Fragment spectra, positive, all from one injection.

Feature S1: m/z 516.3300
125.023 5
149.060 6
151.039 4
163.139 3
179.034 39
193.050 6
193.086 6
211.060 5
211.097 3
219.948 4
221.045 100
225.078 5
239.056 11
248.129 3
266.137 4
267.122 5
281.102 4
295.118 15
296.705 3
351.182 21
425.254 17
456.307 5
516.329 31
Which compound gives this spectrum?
By mass alone: 125.023 C6H5O3+. Candidate ion formulas, none certain: C28H47NNaO6+ (87% of fragment height). Eluted at 11.3 min.

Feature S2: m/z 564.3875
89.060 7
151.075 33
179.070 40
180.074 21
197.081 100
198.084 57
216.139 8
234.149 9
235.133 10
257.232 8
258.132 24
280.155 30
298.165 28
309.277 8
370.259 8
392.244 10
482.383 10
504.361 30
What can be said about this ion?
Ion C30H55NNaO7+, likely [M+Na]+ of C30H55NO7; structure open. A better scan would help confirm this. Eluted at 11.6 min.

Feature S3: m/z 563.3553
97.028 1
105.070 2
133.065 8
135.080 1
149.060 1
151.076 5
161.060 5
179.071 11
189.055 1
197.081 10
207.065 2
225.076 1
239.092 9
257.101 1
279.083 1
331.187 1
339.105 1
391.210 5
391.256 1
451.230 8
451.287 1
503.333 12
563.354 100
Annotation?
Best ion formula, uncertain: C30H52NaO8+. This ion alone may not settle the call. Eluted at 11.7 min.

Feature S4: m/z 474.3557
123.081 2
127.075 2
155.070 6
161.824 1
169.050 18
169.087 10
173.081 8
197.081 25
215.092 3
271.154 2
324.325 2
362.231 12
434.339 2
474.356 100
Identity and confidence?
By mass alone: 173.081 C8H13O4+, 169.087 C9H13O3+, 169.050 C8H9O4+, 155.070 C8H11O3+, 127.075 C7H11O2+. Eluted at 11.8 min.

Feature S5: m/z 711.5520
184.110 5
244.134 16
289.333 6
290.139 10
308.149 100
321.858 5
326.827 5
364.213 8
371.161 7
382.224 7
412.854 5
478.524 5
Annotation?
Candidate ion formulas, none certain: C40H75N2O8+ (76% of fragment height). If C40H75N2O8+: main product ions: 382.224 C20H32NO6+, 364.213 C20H30NO5+, 308.149 C16H22NO5+, 290.139 C16H20NO4+, 244.134 C15H18NO2+. Eluted at 12.2 min.

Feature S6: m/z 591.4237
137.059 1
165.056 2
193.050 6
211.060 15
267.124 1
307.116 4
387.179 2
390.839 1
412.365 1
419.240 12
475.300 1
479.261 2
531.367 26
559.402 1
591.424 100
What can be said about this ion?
Candidate ion formulas, none certain: C33H60NaO7+ (70% of fragment height). If right, neutral C33H60O7, [M+Na]+. If C33H60NaO7+: peaks explained: 531.367 C30H52NaO6+, 419.240 C22H36NaO6+, 211.060 C10H11O5+, 193.050 C10H9O4+. Eluted at 12.2 min.

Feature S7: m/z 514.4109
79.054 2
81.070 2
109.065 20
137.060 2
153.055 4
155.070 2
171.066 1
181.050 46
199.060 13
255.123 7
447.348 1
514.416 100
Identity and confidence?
By mass alone: 155.070 C8H11O3+, 153.055 C8H9O3+, 109.065 C7H9O+. Eluted at 12.6 min.

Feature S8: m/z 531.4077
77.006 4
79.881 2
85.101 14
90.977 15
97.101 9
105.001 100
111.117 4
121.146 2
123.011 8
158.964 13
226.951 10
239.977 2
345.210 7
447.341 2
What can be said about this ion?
Fragments: 345.210 C18H33O4S+, 123.011 C3H7O3S+, 111.117 C8H15+, 105.001 C3H5O2S+, 97.101 C7H13+, 85.101 C6H13+. Likely CCCCCCCCCCCCOC(=O)CCSCCC(=O)OCCCCCCC(O)CCCCC or a close isomer (C30H58O5S, [M+H]+). Class: Carboxylic acids and derivatives. Eluted at 12.9 min.
Candidates for C30H58O5S [M+H]+, with the chance of each: 0.20 Didodecyl 3,3'-sulphinylbispropionate, CCCCCCCCCCCCOC(=O)CC[S+]([O-])CCC(=O)OCCCCCCCCCCCC | 0.07 CCCCCCCCCCCCOC(=O)CCSCC(O)C(=O)OCCCCCCCCCCCC | 0.06 CCCCCCCCCCCCOC(=O)CCSCCC(=O)OCCCCCCCCCCCCO (in silico) | 0.05 CCCCCCCCCCCCOC(=O)CCSCCC(=O)OCCCCCCC(O)CCCCC | 0.62 something else

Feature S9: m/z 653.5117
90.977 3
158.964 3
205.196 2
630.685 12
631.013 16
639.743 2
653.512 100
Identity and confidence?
Reads as inorganic or metal-containing ion. Eluted at 13.1 min.

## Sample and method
Organism or sample type: Pseudo-nitzschia subpacifica
Instrument: Q-Exactive
Study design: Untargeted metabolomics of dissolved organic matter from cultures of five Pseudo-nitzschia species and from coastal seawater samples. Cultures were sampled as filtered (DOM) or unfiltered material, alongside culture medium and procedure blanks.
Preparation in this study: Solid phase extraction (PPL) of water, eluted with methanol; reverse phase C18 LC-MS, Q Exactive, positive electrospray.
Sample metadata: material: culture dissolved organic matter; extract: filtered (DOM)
Study: Pseudonitzschia Metabolomes
